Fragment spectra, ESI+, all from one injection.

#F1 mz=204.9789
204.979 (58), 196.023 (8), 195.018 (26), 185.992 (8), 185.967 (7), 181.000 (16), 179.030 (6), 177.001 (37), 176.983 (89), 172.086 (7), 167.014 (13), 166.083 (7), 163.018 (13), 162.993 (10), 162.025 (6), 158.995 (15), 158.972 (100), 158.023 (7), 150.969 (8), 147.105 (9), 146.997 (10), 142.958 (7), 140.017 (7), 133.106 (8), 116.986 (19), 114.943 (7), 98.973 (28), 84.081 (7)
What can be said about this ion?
Losses from the precursor: CO to 176.983, CH2O2 to 158.972. Retention 1.6 min.

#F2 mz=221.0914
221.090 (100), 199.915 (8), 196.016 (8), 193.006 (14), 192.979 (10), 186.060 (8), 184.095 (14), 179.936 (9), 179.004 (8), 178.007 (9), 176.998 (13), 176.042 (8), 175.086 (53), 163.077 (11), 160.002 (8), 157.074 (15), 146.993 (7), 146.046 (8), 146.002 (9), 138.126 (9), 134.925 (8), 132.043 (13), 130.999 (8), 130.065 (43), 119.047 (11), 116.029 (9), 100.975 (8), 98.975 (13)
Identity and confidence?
Tentative composition C11H13N2O3+. Retention 1.6 min.

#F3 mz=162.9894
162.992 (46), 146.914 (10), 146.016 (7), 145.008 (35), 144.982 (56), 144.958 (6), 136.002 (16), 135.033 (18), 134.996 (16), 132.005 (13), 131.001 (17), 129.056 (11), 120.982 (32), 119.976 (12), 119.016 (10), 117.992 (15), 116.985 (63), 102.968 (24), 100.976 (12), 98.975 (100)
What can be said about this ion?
Likely inorganic or metal-containing ion. Retention 2.2 min.

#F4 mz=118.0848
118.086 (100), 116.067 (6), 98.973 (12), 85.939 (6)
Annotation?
Tentative composition C5H12NO2+. A better scan would help confirm this. Retention 2.0 min.

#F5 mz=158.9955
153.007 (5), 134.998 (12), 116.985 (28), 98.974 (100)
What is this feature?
Likely inorganic or metal-containing ion. Retention 2.2 min.

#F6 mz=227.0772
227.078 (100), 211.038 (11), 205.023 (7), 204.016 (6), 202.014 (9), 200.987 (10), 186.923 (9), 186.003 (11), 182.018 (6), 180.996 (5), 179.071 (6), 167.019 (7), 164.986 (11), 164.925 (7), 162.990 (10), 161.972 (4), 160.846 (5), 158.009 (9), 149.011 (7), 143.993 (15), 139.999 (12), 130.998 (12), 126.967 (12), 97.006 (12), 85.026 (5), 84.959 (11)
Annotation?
Tentative composition C11H12N2NaO2+. Another ion of the same compound would help confirm this. Retention 2.2 min.

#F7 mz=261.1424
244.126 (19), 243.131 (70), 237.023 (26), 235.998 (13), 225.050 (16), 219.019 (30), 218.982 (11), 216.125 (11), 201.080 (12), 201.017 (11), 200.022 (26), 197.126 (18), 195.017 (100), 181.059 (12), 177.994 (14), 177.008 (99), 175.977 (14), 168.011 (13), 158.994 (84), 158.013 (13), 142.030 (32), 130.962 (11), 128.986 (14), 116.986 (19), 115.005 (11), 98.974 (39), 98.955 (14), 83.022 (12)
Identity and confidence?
Ion formula C11H21N2O5+; adduct and structure open. A better scan would help confirm this. Some main peaks are unassigned, so the spectrum may be mixed. Retention 1.7 min.

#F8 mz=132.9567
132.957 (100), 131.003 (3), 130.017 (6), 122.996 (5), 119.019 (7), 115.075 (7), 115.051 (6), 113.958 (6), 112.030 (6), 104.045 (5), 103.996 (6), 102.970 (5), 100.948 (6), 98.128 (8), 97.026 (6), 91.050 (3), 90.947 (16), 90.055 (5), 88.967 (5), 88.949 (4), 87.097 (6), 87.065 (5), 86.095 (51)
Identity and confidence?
Losses from the precursor: C2H2O to 90.947. Retention 1.9 min.

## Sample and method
Organism or sample type: Mus musculus
Mass spectrometer: maXis
Health: autism spectrum disorder model
Study: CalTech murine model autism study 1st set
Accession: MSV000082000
